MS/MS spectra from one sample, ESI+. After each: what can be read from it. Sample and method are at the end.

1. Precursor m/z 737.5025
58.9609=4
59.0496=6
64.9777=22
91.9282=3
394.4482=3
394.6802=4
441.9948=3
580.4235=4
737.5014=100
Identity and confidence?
Ion formula probably C36H74NaO13+. Another ion of the same compound would help confirm this. Observed at 5.0 min.

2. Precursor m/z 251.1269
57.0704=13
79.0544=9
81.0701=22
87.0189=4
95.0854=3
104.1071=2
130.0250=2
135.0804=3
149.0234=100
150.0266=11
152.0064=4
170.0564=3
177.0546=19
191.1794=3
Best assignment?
C14H19O4+; most likely C14H18O4 as [M+H]+. No structure assigned. Likely class: Benzene and substituted derivatives. (p = 0.96). Observed at 5.1 min.
Candidates for C14H18O4 [M+H]+, with the chance of each: 2-O-butyl 1-O-ethyl benzene-1,2-dicarboxylate, CCCCOC(=O)c1ccccc1C(=O)OCC 7%; 1-O-ethyl 2-O-(2-methylpropyl) benzene-1,2-dicarboxylate, CCOC(=O)c1ccccc1C(=O)OCC(C)C 4%; other 89%
Peak assignments: 177.0546 C10H9O3+; 149.0234 C8H5O3+; 81.0701 C6H9+; 79.0544 C6H7+; 57.0704 C4H9+

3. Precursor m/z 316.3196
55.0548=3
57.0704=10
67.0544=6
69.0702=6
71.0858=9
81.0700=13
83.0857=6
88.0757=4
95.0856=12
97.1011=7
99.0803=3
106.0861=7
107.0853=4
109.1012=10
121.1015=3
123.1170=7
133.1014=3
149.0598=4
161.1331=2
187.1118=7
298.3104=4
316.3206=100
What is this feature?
Losses from the precursor: H2O to 298.3104. Ranked ion formulas (unconfirmed): C19H42NO2+ (score 0.83, explains 95%). If C19H42NO2+: fragment formulas: 298.3104 C19H40NO+, 123.1170 C9H15+, 121.1015 C9H13+, 109.1012 C8H13+, 107.0853 C8H11+, 106.0861 C4H12NO2+, 99.0803 C6H11O+, 97.1011 C7H13+, 95.0856 C7H11+, 88.0757 C4H10NO+, 83.0857 C6H11+, 81.0700 C6H9+, 71.0858 C5H11+, 69.0702 C5H9+, 67.0544 C5H7+, 57.0704 C4H9+, 55.0548 C4H7+. Observed at 5.1 min.

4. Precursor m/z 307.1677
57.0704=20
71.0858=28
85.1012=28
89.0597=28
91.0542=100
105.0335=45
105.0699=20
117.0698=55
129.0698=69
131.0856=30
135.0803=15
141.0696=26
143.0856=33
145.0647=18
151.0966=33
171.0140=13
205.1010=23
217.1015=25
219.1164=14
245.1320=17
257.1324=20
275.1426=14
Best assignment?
Losses from the precursor: CH4O to 275.1426. Fragments with one fitting formula: 143.0856 C11H11+, 141.0696 C11H9+, 131.0856 C10H11+, 129.0698 C10H9+, 117.0698 C9H9+, 105.0699 C8H9+, 91.0542 C7H7+, 89.0597 C4H9O2+, 85.1012 C6H13+, 71.0858 C5H11+, 57.0704 C4H9+. Often a marker: 91.0542 (benzyl or tropylium), 89.0597 (polyethylene glycol unit); isomers are possible. Ranked ion formulas (unconfirmed): C13H27N2O4S+ (score 0.41, explains 100%). Observed at 5.1 min.

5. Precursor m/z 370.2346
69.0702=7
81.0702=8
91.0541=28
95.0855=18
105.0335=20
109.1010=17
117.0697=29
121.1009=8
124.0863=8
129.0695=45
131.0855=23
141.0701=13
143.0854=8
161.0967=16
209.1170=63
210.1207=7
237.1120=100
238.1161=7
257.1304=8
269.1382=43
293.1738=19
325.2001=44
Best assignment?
Fragments with one fitting formula: 143.0854 C11H11+, 141.0701 C11H9+, 131.0855 C10H11+, 129.0695 C10H9+, 124.0863 C6H10N3+, 121.1009 C9H13+, 117.0697 C9H9+, 109.1010 C8H13+, 95.0855 C7H11+, 91.0541 C7H7+, 81.0702 C6H9+, 69.0702 C5H9+. Often a marker: 91.0541 (benzyl or tropylium); isomers are possible. Observed at 5.1 min.

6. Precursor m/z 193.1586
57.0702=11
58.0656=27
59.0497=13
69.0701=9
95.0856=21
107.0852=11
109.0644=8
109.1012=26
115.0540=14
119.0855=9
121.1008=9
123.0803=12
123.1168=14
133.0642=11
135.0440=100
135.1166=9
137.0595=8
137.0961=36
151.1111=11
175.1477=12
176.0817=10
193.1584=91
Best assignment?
C13H21O+; most likely C13H20O as [M+H]+. No structure assigned. (p = 0.76). Observed at 5.1 min.
Candidates for C13H20O [M+H]+, with the chance of each: Ionone, CC(=O)C=CC1C(C)=CCCC1(C)C 14%; other 86%
Peak assignments: 193.1584 precursor; 175.1477 C13H19+; 151.1111 C10H15O+; 137.0961 C9H13O+; 135.1166 C10H15+; 123.1168 C9H15+; 123.0803 C8H11O+; 121.1008 C9H13+; 119.0855 C9H11+; 109.1012 C8H13+; 109.0644 C7H9O+; 107.0852 C8H11+; 95.0856 C7H11+; 69.0701 C5H9+; 59.0497 C3H7O+; 57.0702 C4H9+

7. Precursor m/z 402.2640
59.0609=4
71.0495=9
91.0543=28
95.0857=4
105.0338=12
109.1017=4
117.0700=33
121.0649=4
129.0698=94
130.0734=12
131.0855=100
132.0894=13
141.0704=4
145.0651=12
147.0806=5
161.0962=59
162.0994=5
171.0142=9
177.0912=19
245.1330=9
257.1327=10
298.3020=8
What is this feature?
Fragments with one fitting formula: 131.0855 C10H11+, 129.0698 C10H9+, 117.0700 C9H9+, 91.0543 C7H7+, 71.0495 C4H7O+. Often a marker: 91.0543 (benzyl or tropylium); isomers are possible. Observed at 5.1 min.

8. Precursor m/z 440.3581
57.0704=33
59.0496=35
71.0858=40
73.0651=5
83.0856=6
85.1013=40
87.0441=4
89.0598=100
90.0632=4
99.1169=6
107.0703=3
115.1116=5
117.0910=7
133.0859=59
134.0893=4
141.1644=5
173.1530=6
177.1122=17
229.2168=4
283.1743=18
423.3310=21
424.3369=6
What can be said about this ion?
[M+NH4]+ of C22H46O7; a weak lead is CCCCCCCCCCOCCOCCOCCOCCOCCOCCO or something close to it. Likely class: Organooxygen compounds. (p = 0.63). Observed at 5.1 min.
Candidates for C22H46O7 [M+NH4]+, with the chance of each: CCCCCCCCCCOCCOCCOCCOCCOCCOCCO 63%; CC(C)CCCCCCCOCCOCCOCCOCCOCCOCCO 6%; other 31%
Peak assignments: 423.3310 C22H47O7+; 283.1743 C12H27O7+; 229.2168 C14H29O2+; 177.1122 C8H17O4+; 173.1530 C10H21O2+; 141.1644 C10H21+; 133.0859 C6H13O3+; 117.0910 C6H13O2+; 115.1116 C7H15O+; 99.1169 C7H15+; 89.0598 C4H9O2+; 85.1013 C6H13+; 83.0856 C6H11+; 73.0651 C4H9O+; 71.0858 C5H11+; 59.0496 C3H7O+; 57.0704 C4H9+

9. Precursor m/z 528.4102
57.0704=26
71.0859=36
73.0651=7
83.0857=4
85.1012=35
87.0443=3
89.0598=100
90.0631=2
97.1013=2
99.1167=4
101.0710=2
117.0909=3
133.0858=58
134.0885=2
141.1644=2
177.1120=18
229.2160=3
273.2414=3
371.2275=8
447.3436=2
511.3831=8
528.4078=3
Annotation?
[M+NH4]+ of C26H54O9; probably CCCCCCCCCCOCCOCCOCCOCCOCCOCCOCCOCCO or a near isomer. Likely class: Organooxygen compounds. (p = 0.71). Observed at 5.1 min.
Candidates for C26H54O9 [M+NH4]+, with the chance of each: CCCCCCCCCCOCCOCCOCCOCCOCCOCCOCCOCCO 71%; other 29%
Peak assignments: 528.4078 precursor; 511.3831 C26H55O9+; 371.2275 C16H35O9+; 177.1120 C8H17O4+; 133.0858 C6H13O3+; 89.0598 C4H9O2+; 85.1012 C6H13+; 73.0651 C4H9O+; 71.0859 C5H11+; 57.0704 C4H9+

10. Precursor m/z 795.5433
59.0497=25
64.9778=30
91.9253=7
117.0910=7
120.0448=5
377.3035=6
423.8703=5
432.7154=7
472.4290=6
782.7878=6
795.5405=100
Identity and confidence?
The ion is C39H80NaO14+. Another ion of the same compound would help confirm this. Observed at 5.2 min.

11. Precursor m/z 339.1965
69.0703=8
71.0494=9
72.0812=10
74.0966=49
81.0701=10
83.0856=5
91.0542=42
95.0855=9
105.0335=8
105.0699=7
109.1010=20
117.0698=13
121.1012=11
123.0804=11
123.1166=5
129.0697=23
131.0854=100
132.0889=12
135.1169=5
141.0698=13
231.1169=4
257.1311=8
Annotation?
C22H27O3+; most likely C22H26O3 as [M+H]+. No structure assigned. (p = 0.73). Observed at 5.2 min.
Peak assignments: 257.1311 C20H17+; 141.0698 C11H9+; 135.1169 C10H15+; 131.0854 C10H11+; 129.0697 C10H9+; 123.1166 C9H15+; 123.0804 C8H11O+; 121.1012 C9H13+; 117.0698 C9H9+; 109.1010 C8H13+; 105.0699 C8H9+; 105.0335 C7H5O+; 95.0855 C7H11+; 91.0542 C7H7+; 83.0856 C6H11+; 81.0701 C6H9+; 71.0494 C4H7O+; 69.0703 C5H9+

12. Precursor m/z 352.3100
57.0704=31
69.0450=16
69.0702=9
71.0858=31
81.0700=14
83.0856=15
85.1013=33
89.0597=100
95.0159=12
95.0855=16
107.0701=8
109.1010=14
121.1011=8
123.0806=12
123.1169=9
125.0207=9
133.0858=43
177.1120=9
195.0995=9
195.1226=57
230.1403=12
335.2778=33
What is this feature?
Fragments with one fitting formula: 123.1169 C9H15+, 121.1011 C9H13+, 109.1010 C8H13+, 107.0701 C4H11O3+, 95.0855 C7H11+, 89.0597 C4H9O2+, 85.1013 C6H13+, 83.0856 C6H11+, 81.0700 C6H9+, 71.0858 C5H11+, 69.0702 C5H9+, 69.0450 C3H5N2+, 57.0704 C4H9+. Often a marker: 89.0597 (polyethylene glycol unit); isomers are possible. Observed at 5.2 min.

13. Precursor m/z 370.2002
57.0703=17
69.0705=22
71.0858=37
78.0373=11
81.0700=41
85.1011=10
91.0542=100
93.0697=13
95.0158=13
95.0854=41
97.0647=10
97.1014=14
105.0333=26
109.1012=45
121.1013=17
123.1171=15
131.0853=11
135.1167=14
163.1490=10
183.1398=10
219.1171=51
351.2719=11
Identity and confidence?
Ion formula probably C22H28NO4+. Another ion of the same compound would help confirm this. (p = 0.59). Observed at 5.2 min.
Peak assignments: 219.1171 C17H15+; 163.1490 C12H19+; 135.1167 C10H15+; 131.0853 C10H11+; 123.1171 C9H15+; 121.1013 C9H13+; 109.1012 C8H13+; 105.0333 C7H5O+; 97.1014 C7H13+; 97.0647 C6H9O+; 95.0854 C7H11+; 93.0697 C7H9+; 91.0542 C7H7+; 85.1011 C6H13+; 81.0700 C6H9+; 71.0858 C5H11+; 69.0705 C5H9+; 57.0703 C4H9+

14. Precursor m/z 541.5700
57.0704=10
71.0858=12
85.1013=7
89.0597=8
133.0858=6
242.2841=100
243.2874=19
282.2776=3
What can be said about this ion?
Fragments with one fitting formula: 89.0597 C4H9O2+, 85.1013 C6H13+, 71.0858 C5H11+, 57.0704 C4H9+. Observed at 5.2 min.

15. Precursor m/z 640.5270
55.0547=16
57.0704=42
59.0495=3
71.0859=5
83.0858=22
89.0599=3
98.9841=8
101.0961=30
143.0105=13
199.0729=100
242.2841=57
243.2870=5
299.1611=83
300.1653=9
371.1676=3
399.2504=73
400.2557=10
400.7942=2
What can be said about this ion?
Fragments with one fitting formula: 83.0858 C6H11+, 57.0704 C4H9+, 55.0547 C4H7+. Observed at 5.3 min.

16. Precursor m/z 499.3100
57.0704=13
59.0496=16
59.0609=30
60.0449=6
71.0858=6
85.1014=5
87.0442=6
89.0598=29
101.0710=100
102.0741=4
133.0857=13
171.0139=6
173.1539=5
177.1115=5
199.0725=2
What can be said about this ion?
Fragments with one fitting formula: 101.0710 C4H9N2O+, 89.0598 C4H9O2+, 87.0442 C4H7O2+, 85.1014 C6H13+, 71.0858 C5H11+, 60.0449 C2H6NO+, 59.0609 C2H7N2+, 59.0496 C3H7O+, 57.0704 C4H9+. Often a marker: 89.0598 (polyethylene glycol unit); isomers are possible. Observed at 5.3 min.

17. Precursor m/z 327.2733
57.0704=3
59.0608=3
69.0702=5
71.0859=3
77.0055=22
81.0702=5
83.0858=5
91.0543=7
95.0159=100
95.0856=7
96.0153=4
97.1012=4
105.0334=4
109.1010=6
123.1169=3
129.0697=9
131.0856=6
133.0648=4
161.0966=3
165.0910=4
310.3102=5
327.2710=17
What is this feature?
Fragments with one fitting formula: 109.1010 C8H13+, 95.0856 C7H11+, 91.0543 C7H7+, 83.0858 C6H11+. Observed at 5.3 min.

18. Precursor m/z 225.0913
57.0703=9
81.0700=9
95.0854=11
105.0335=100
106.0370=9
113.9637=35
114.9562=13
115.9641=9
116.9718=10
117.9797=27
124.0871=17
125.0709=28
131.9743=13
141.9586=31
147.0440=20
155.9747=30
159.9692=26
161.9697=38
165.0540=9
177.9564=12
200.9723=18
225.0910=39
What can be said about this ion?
Likely Dibenzoylmethane, O=C(CC(=O)c1ccccc1)c1ccccc1 (C15H12O2, [M+H]+). Much of the strong signal is not assigned to this ion. Observed at 5.3 min.

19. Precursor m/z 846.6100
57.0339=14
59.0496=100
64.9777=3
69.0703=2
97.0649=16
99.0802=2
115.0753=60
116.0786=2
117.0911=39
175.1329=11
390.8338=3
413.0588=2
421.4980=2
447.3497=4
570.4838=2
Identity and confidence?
Ion formula probably C42H88NO15+. Likely class: Organooxygen compounds. (p = 0.61). Observed at 5.3 min.
Candidates for C42H84O15 [M+NH4]+, with the chance of each: CC(O)COC(C)COC(C)COC(C)COC(C)COC(C)COC(C)COC(C)COC(C)COC(C)COC(C)COC(C)COC(C)COCC1CO1 (in silico) 7%; CC(CO)OCC(C)OCC(C)OCC(C)OCC(C)OCC(C)OCC(C)OCC(C)OCC(C)OCC(C)OCC(C)OCC(C)OCC(C)OCC1CO1 (in silico) 3%; other 90%
Peak assignments: 175.1329 C9H19O3+; 117.0911 C6H13O2+; 115.0753 C6H11O2+; 97.0649 C6H9O+; 59.0496 C3H7O+; 57.0339 C3H5O+

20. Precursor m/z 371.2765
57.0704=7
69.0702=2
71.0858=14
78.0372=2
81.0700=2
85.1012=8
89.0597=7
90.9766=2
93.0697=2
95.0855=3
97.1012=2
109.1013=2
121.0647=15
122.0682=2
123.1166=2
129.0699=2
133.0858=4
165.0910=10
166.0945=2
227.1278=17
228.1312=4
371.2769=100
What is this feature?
Ion formula probably C21H39O5+. This scan alone may not settle the call. (p = 0.52). Observed at 5.4 min.
Peak assignments: 371.2769 precursor; 227.1278 C12H19O4+; 165.0910 C10H13O2+; 129.0699 C10H9+; 123.1166 C9H15+; 121.0647 C8H9O+; 109.1013 C8H13+; 97.1012 C7H13+; 95.0855 C7H11+; 93.0697 C7H9+; 85.1012 C6H13+; 81.0700 C6H9+; 71.0858 C5H11+; 69.0702 C5H9+; 57.0704 C4H9+

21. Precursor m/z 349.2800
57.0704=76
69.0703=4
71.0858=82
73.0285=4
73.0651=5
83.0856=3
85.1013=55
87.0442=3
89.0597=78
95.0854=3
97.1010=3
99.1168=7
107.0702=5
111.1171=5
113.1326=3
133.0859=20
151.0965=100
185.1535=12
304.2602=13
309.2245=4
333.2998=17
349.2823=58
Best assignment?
Losses from the precursor: CH3NO to 304.2602. Fragments with one fitting formula: 107.0702 C4H11O3+, 99.1168 C7H15+, 89.0597 C4H9O2+, 85.1013 C6H13+, 71.0858 C5H11+, 57.0704 C4H9+. Often a marker: 89.0597 (polyethylene glycol unit); isomers are possible. Ranked ion formulas (unconfirmed): C16H37N4O4+ (score 0.13, explains 92%). Observed at 5.5 min.

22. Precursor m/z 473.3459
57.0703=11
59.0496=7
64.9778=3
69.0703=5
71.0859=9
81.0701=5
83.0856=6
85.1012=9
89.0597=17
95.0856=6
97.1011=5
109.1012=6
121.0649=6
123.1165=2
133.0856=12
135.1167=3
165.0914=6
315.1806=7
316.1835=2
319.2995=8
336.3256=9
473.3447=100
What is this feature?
Fragments with one fitting formula: 135.1167 C10H15+, 123.1165 C9H15+, 109.1012 C8H13+, 97.1011 C7H13+, 95.0856 C7H11+, 89.0597 C4H9O2+, 85.1012 C6H13+, 83.0856 C6H11+, 81.0701 C6H9+, 71.0859 C5H11+, 69.0703 C5H9+, 59.0496 C3H7O+, 57.0703 C4H9+. Often a marker: 89.0597 (polyethylene glycol unit); isomers are possible. Observed at 5.5 min.

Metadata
Acquired on: Q Exactive
Run type: blank
Project: ONR MouseStudy
MassIVE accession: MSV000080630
